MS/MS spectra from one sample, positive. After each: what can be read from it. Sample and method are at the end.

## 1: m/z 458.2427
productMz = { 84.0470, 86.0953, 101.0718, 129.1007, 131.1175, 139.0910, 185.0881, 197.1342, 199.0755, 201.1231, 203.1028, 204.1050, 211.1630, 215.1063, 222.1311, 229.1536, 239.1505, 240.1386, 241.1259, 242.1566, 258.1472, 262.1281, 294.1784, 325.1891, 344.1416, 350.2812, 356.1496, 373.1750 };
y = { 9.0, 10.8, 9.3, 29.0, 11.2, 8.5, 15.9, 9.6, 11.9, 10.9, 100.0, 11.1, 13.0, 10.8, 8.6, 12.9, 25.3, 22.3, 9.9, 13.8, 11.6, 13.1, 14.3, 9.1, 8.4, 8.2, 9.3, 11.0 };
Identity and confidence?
Small ions: 101.0718 C4H9N2O+, 86.0953 C5H12N+. RT 122 s.

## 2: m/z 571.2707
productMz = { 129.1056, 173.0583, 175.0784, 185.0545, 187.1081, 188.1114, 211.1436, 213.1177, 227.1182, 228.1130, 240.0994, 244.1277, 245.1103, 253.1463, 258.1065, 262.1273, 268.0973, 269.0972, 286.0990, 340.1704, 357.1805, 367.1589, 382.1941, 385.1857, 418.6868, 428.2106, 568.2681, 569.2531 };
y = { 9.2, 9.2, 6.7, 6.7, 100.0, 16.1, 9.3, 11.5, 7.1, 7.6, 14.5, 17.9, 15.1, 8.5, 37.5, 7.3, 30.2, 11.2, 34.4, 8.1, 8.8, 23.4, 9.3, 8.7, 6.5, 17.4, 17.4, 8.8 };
ion = ["", "C11H9O2+", "", "C7H9N2O4+", "C8H15N2O3+", "", "C11H19N2O2+", "C5H17N4O5+", "C14H15N2O+", "C13H14N3O+", "", "C10H18N3O4+", "C5H17N4O7+", "", "", "", "C16H14NO3+", "", "", "C12H26N3O8+", "C20H25N2O4+", "", "", "C19H29O8+", "", "", "", ""]
Best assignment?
C24H39N6O10+; most likely C24H38N6O10 as [M+H]+. No structure assigned. A better scan would help confirm this. RT 127 s.

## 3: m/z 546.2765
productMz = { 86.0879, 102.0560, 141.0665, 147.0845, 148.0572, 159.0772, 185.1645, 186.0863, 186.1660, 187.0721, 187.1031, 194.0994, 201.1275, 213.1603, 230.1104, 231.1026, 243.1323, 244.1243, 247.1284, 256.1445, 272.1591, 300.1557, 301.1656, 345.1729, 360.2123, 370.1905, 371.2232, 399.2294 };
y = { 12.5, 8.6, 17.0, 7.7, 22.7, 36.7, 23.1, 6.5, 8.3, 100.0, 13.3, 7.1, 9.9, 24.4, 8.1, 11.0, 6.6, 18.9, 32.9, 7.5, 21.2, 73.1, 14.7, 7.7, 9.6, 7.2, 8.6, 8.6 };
ion = ["", "C4H8NO2+", "C6H9N2O2+", "", "", "C6H11N2O3+", "C10H21N2O+", "C7H12N3O3+", "", "C7H11N2O4+", "", "", "C14H17O+", "C11H21N2O2+", "", "C14H15O3+", "C11H19N2O4+", "C5H18N5O6+", "C10H19N2O5+", "C15H18N3O+", "C12H22N3O4+", "C13H22N3O5+", "C15H25O6+", "", "C16H30N3O6+", "C12H28N5O8+", "", "C16H35N2O9+"]
Best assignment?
Ion formula probably C23H40N5O10+. RT 131 s.
Possible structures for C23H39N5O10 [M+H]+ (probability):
- CCC(C)C(NC(=O)C(CCC(=O)O)NC(=O)CN)C(=O)NC(CC(=O)O)C(=O)NC(CC(C)C)C(=O)O (0.07)
- CC(C)CC(NC(=O)C(CC(=O)O)NC(=O)C(C)N)C(=O)NC(C(=O)NC(CCC(=O)O)C(=O)O)C(C)C (in silico) (0.05)
- CCC(C)C(N)C(=O)NC(C)C(=O)NC(CC(=O)O)C(=O)NC(CC(C)C)C(=O)NC(CC(=O)O)C(=O)O (0.04)
- not listed (0.84)

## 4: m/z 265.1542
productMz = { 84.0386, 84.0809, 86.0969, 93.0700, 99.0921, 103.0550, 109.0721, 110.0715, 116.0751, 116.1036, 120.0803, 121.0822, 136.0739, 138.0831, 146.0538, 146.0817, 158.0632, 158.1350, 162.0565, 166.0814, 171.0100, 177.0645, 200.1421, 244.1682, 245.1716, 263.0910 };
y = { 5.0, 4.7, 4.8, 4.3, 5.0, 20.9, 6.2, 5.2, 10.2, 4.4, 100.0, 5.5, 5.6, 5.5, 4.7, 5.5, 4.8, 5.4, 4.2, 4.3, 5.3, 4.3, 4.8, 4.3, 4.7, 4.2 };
ion = ["", "C5H10N+", "C5H12N+", "C7H9+", "C5H11N2+", "C8H7+", "", "", "", "", "C8H10N+", "", "", "", "", "C6H12NO3+", "", "", "", "", "", "C9H9N2O2+", "", "", "", ""]
Best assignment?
C14H21N2O3+; most likely C14H20N2O3 as [M+H]+. No structure assigned. A better scan would help confirm this. RT 123 s.

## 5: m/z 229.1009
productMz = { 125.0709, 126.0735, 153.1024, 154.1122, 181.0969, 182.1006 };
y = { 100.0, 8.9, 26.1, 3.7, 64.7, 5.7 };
ion = ["C6H9N2O+", "", "C8H13N2O+", "", "C9H13N2O2+", ""]
What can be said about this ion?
Tentatively cyclo(methionylpropyl), CSCCC1NC(=O)C2CCCN2C1=O or a related isomer (C10H16N2O2S, [M+H]+). RT 131 s.
Possible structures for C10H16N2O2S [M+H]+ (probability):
- cyclo(methionylpropyl), CSCCC1NC(=O)C2CCCN2C1=O (0.52)
- not listed (0.48)

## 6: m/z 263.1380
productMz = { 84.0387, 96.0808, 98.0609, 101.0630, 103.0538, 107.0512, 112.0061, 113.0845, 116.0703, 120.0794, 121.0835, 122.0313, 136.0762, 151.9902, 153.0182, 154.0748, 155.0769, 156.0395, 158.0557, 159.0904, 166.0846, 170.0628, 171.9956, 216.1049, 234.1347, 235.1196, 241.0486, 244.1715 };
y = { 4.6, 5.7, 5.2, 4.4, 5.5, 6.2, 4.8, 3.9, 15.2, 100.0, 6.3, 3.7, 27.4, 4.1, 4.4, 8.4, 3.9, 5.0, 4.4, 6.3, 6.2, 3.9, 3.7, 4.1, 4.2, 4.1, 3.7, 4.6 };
ion = ["", "C6H10N+", "C5H8NO+", "", "C8H7+", "", "", "", "C5H10NO2+", "C8H10N+", "", "", "C8H10NO+", "", "", "", "", "", "", "C10H11N2+", "C9H12NO2+", "", "", "", "", "", "", ""]
Which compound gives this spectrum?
Ion formula probably C14H19N2O3+. RT 126 s.

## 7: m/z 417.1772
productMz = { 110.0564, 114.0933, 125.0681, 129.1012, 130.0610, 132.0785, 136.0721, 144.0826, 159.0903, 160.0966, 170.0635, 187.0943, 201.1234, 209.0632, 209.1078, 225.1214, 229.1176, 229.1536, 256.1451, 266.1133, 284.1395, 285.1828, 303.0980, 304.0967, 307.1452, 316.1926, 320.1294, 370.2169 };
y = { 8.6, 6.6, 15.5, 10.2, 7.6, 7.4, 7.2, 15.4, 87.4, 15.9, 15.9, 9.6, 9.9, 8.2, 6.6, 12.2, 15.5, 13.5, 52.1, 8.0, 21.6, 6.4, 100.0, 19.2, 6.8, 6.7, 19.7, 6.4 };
ion = ["", "", "", "C6H13N2O+", "C4H8N3O2+", "", "C3H10N3O3+", "", "C10H11N2+", "", "", "", "C9H17N2O3+", "", "C14H13N2+", "C11H17N2O3+", "C10H17N2O4+", "", "", "C12H16N3O4+", "C16H18N3O2+", "", "C15H15N2O5+", "C19H14NO3+", "C19H19N2O2+", "", "", ""]
Best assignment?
[M+H]+ of C20H24N4O6; probably O=C(O)CC(NC(=O)C(Cc1c[nH]c2ccccc12)NC(=O)C1CCCN1)C(=O)O or a near isomer. RT 126 s.
Possible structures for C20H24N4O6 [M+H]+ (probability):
- O=C(O)CC(NC(=O)C(Cc1c[nH]c2ccccc12)NC(=O)C1CCCN1)C(=O)O (0.71)
- not listed (0.29)

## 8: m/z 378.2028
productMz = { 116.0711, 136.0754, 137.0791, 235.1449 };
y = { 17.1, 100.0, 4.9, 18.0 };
ion = ["C5H10NO2+", "C8H10NO+", "", "C13H19N2O2+"]
Best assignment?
[M+H]+ of C19H27N3O5; probably Tyr-Val-Pro, CC(C)C(NC(=O)C(N)Cc1ccc(O)cc1)C(=O)N1CCCC1C(=O)O or a near isomer. Likely class: Carboxylic acids and derivatives. RT 119 s.
Possible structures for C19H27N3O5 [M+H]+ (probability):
- Tyr-Val-Pro, CC(C)C(NC(=O)C(N)Cc1ccc(O)cc1)C(=O)N1CCCC1C(=O)O (0.78)
- not listed (0.22)

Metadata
Organism: Staphylococcus aureus
MS platform: impact
This injection: strain: TCH1516; medium: RPMI + 10% LB; method: positive polarity, MS2; time: 0.5 h
Study: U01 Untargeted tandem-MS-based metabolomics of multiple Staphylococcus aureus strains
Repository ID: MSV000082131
